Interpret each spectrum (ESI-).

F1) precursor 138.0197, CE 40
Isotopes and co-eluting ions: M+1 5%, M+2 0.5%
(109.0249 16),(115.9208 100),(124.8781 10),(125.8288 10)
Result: Ion formula probably C6H4NO3-. Some main peaks are unassigned, so the spectrum may be mixed. RT = 22.5 min

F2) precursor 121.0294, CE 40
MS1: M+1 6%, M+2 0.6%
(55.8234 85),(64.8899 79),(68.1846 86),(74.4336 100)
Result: Ion formula probably C7H5O2-. May be an in-source fragment. Some main peaks are unassigned, so the spectrum may be mixed. RT = 22.5 min

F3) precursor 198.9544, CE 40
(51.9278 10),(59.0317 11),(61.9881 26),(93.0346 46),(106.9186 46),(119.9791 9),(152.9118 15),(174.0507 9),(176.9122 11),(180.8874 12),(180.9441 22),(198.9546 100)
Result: Precursor loses H2O to 180.9441, C2H6O to 152.9118. The spectrum may be mixed. RT = 22.6 min

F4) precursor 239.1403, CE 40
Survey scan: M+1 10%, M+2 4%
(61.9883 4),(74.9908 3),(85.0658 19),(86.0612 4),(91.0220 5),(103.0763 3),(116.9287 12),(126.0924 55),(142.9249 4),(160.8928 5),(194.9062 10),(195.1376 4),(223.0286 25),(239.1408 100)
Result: Ion formula probably C12H19N2O3-. Confidence 0.62. RT = 22.6 min.
Fragment ions: 239.1408 C12H19N2O3- precursor; 126.0924 C7H12NO- (loss of C5H7NO2); 103.0763 C5H11O2- (loss of C7H8N2O); 86.0612 C4H8NO- (loss of C8H11NO2); 85.0658 C5H9O- (loss of C7H10N2O2)

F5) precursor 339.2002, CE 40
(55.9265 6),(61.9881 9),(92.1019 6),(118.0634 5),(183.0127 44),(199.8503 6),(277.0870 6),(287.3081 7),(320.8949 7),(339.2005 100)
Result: Candidate ion formulas, none certain: C19H31O3S- (score 0.22, explains 33%). RT = 22.6 min

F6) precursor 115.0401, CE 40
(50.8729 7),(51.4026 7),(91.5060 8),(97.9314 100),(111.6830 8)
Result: Composition C5H7O3-; not identified further. A better scan would help confirm this. The spectrum may be mixed. RT = 22.6 min

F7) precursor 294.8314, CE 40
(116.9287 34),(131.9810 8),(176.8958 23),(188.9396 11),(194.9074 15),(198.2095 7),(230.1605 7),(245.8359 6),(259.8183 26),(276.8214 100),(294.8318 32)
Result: Reads as inorganic or metal-containing ion. Confidence 0.80. RT = 22.6 min

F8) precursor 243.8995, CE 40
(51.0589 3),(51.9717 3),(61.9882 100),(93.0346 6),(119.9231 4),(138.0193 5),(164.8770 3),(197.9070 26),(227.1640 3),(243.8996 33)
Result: Unassigned. RT = 22.6 min

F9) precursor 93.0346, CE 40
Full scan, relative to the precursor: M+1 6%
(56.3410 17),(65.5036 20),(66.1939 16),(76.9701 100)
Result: Ion formula probably C6H5O-. A better scan would help confirm this. Some main peaks are unassigned, so the spectrum may be mixed. RT = 22.6 min

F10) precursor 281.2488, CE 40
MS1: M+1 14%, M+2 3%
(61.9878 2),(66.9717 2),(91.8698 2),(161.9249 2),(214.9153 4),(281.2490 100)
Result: Ion formula probably C18H33O2-. RT = 22.5 min

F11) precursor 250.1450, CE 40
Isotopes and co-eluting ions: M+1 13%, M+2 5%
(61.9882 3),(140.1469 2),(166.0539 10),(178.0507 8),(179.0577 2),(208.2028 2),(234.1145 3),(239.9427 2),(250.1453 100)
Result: Ion formula probably C14H20NO3-. RT = 22.5 min

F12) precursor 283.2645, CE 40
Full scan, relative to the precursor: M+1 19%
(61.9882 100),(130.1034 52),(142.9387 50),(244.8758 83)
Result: Composition C18H35O2-; not identified further. Some main peaks are unassigned, so the spectrum may be mixed. RT = 22.5 min

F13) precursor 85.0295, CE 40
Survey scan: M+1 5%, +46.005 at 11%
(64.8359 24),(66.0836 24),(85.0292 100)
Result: Composition C4H5O2-; not identified further. Another ion of the same compound would help confirm this. RT = 22.6 min

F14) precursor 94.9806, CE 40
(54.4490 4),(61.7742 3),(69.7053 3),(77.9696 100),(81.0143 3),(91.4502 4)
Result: Reads as inorganic or metal-containing ion. A better scan would help confirm this. Confidence 0.78. RT = 22.6 min

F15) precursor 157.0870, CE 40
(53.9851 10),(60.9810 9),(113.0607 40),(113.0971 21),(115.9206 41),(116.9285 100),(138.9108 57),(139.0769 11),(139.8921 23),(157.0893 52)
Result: Composition C8H13O3-; not identified further. The spectrum may be mixed. RT = 22.5 min

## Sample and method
MS platform: Thermo Q Exactive HF-X Orbitrap
Run type: pooled QC
Method: negative ion data-dependent MS/MS
Run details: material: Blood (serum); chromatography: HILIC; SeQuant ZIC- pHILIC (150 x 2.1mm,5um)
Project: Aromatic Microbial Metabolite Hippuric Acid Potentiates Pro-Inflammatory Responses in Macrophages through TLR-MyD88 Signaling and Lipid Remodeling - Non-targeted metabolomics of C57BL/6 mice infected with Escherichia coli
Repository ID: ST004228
